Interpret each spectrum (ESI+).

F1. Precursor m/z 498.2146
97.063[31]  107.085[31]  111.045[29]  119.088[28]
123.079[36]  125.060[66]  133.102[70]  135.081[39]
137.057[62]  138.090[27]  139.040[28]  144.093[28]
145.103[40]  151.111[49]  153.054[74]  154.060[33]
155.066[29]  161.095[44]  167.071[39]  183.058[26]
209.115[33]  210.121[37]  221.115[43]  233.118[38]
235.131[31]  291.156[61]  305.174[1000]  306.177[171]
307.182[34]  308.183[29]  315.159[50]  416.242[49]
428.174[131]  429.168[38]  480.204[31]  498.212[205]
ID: Fragments with one fitting formula: 133.102 C10H13+, 125.060 C7H9O2+. Formula: undetermined. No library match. Retention 2.9 min.

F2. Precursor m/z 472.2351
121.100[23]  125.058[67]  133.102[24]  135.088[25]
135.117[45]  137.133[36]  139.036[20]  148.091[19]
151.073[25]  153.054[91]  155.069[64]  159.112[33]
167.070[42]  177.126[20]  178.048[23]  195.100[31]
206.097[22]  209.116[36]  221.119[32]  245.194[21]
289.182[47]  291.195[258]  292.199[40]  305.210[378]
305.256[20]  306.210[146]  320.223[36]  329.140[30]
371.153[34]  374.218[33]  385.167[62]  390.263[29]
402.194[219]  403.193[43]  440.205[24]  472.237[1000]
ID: Fragments with one fitting formula: 137.133 C10H17+, 135.117 C10H15+, 133.102 C10H13+, 121.100 C9H13+. Formula: undetermined. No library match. Retention 2.9 min.

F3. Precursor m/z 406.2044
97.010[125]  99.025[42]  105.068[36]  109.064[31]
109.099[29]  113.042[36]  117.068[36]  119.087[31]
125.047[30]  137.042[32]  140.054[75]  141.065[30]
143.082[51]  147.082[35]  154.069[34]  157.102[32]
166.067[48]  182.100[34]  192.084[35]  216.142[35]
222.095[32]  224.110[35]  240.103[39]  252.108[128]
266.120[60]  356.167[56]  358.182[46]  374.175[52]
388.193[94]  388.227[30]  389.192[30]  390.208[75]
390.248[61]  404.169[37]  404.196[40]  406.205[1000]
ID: Neutral losses: H2O to 388.193. Fragments with one fitting formula: 157.102 C12H13+. Formula: undetermined. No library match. Retention 2.9 min.

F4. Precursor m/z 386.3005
110.106[44]  114.128[406](C7H16N+)  115.132[114]  117.071[44](C9H9+)
135.078[52](C7H9N3+•)  151.070[71](C4H11N2O4+)  160.131[160]  178.062[46]
185.118[53](C10H17O3+)  219.092[45]  227.061[45]  326.982[44]
369.272[65](C20H37N2O4+ loss of NH3)  386.300[1000](precursor)
ID: Tentative composition C20H40N3O4+. Confidence 0.89. Retention 2.8 min.

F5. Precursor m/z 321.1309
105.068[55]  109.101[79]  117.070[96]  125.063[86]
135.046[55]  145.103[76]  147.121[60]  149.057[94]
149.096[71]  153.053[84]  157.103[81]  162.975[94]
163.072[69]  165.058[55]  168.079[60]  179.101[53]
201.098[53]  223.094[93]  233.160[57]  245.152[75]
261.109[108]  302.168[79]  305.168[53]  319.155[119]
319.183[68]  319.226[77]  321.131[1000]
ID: Tentative composition C15H22NaO6+. Retention 2.9 min.

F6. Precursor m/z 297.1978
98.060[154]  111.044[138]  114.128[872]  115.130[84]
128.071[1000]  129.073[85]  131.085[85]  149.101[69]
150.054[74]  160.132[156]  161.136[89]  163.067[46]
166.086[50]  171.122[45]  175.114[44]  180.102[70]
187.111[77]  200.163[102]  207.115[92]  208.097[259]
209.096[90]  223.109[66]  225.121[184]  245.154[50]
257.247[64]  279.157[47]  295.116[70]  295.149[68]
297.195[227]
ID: Fragments with one fitting formula: 131.085 C10H11+, 114.128 C7H16N+. Formula: undetermined. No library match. Retention 3.1 min.

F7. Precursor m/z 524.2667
107.053[33](C4H11OS+)  109.101[48](C8H13+)  119.083[38]  129.069[45](C10H9+)
131.085[28](C10H11+)  140.053[95](C7H10NS+)  147.078[46]  148.108[42]
152.054[29](C8H10NS+)  153.060[76](C8H11NS+•)  161.094[57]  163.076[42](C10H11O2+)
166.068[118](C9H12NS+)  178.066[29]  180.085[42](C6H14NO5+)  194.100[87](C11H16NS+)
207.140[52](C10H23O2S+)  208.114[28]  224.107[50](C15H14NO+)  262.126[50](C15H20NOS+)
273.110[39]  279.143[50]  293.140[28]  307.195[34](C15H31O4S+)
329.171[68]  330.172[46]  342.192[42]  360.196[181](C24H26NO2+)
361.198[82]  362.200[56]  378.210[107](C21H32NO3S+)  378.279[29](C26H36NO+)
379.211[84]  380.208[35]  522.210[31]  524.266[1000](precursor)
ID: C27H42NO7S+; most likely C27H41NO7S as [M+H]+. No structure assigned. A better scan would help confirm this. Confidence 0.72. Retention 3.0 min.

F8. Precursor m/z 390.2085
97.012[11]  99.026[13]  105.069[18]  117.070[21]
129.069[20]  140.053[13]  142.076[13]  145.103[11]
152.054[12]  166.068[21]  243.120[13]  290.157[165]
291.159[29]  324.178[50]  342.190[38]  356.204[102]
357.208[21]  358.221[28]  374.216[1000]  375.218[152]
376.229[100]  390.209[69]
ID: Tentative composition C22H32NO3S+. A better scan would help confirm this. Retention 2.9 min.

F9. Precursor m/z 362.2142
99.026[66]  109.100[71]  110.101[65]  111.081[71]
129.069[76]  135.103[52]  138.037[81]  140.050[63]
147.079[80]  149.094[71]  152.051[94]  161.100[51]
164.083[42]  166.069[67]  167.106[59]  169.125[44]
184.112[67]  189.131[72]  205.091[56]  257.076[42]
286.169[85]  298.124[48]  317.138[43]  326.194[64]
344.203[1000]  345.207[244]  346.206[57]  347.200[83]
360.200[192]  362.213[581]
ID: Neutral losses: H2O to 344.203. Fragments with one fitting formula: 111.081 C7H11O+. Tentative formulas, best first: C21H32NO2S+ 0.24. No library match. Retention 3.0 min.

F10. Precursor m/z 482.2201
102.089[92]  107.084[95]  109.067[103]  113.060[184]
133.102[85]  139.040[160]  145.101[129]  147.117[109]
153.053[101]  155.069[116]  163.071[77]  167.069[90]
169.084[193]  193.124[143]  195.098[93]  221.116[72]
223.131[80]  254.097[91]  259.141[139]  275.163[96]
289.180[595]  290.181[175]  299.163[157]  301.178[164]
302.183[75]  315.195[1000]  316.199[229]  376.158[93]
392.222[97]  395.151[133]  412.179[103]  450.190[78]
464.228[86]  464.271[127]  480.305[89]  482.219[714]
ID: Fragments with one fitting formula: 147.117 C11H15+, 145.101 C11H13+, 133.102 C10H13+. Formula: undetermined. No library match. Retention 3.0 min.

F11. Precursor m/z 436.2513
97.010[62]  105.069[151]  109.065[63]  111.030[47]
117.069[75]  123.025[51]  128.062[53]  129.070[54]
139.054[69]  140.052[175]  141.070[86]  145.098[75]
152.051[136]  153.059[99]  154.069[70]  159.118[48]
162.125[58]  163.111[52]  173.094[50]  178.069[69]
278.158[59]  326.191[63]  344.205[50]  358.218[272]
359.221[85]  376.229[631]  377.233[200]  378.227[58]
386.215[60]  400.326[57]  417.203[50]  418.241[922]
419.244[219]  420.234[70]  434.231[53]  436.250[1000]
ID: Neutral losses: H2O to 418.241, C2H4O2 to 376.229. Fragments with one fitting formula: 159.118 C12H15+, 141.070 C11H9+, 129.070 C10H9+, 117.069 C9H9+, 109.065 C7H9O+. Formula: undetermined. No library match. Retention 3.1 min.

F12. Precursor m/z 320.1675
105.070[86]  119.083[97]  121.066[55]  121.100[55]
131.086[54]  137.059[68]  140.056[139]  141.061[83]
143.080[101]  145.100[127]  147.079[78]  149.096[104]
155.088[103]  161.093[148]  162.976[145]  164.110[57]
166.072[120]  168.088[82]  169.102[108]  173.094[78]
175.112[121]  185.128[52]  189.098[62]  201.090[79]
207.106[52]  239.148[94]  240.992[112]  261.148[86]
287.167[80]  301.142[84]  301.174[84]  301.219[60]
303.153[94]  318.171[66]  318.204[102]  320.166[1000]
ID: Tentative composition C18H26NO2S+. A better scan would help confirm this. Retention 3.0 min.

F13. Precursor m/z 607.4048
114.128[760](C7H16N+)  115.130[111]  141.070[47](C11H9+)  153.058[42]
159.081[73](C11H11O+)  159.118[42](C12H15+)  160.133[166](C8H18NO2+)  173.096[68](C12H13O+)
180.084[42]  207.112[119](C11H15N2O2+)  208.102[63]  221.127[46](C12H17N2O2+)
222.116[87](C15H14N2+•)  225.123[55](C11H17N2O3+)  263.133[42](C9H19N4O5+)  269.133[67]
283.148[93](C22H19+)  289.187[69](C12H25N4O4+)  313.178[63]  341.279[54](C19H37N2O3+)
369.274[89](C20H37N2O4+)  374.205[61]  391.213[43](C22H31O6+)  395.159[54]
397.197[60](C19H29N2O7+)  432.221[80]  480.346[48]  590.301[61]
607.405[1000](precursor)
ID: C32H55N4O7+; most likely C32H54N4O7 as [M+H]+. No structure assigned. A better scan would help confirm this. Confidence 0.79. Retention 3.1 min.

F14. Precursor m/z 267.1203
105.072[119]  107.085[83](C8H11+)  109.102[81](C8H13+)  119.085[93](C9H11+)
121.064[79](C8H9O+)  131.082[95]  133.105[50]  145.103[64]
151.077[52]  155.083[87]  163.110[101](C9H16NaO+)  165.088[99](C8H14NaO2+)
169.088[90]  189.125[91](C11H18NaO+ loss of CH2O4)  193.083[109](C9H14NaO3+ loss of C3H6O2)  209.082[60]
209.115[69](C10H18NaO3+ loss of C2H2O2)  249.108[64]  249.146[91]  267.120[1000](precursor)
ID: Tentative composition C12H20NaO5+. Confidence 0.79. Retention 2.9 min.

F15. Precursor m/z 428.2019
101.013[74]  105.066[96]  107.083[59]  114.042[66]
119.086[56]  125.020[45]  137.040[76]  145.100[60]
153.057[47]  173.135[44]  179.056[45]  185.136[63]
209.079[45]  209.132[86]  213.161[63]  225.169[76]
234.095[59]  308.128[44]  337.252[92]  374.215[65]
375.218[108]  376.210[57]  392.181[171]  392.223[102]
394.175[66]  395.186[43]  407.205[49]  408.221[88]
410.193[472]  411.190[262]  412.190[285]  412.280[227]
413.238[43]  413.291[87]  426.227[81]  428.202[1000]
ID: Neutral losses: HCl to 392.223, 2 H2O to 392.181. Fragments with one fitting formula: 119.086 C9H11+. Formula: undetermined. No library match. Retention 3.0 min.

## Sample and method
Organism or sample type: Cyanobacteria
Instrument: maXis
Project: Cyanobacteria Plate 32 33 34
Accession: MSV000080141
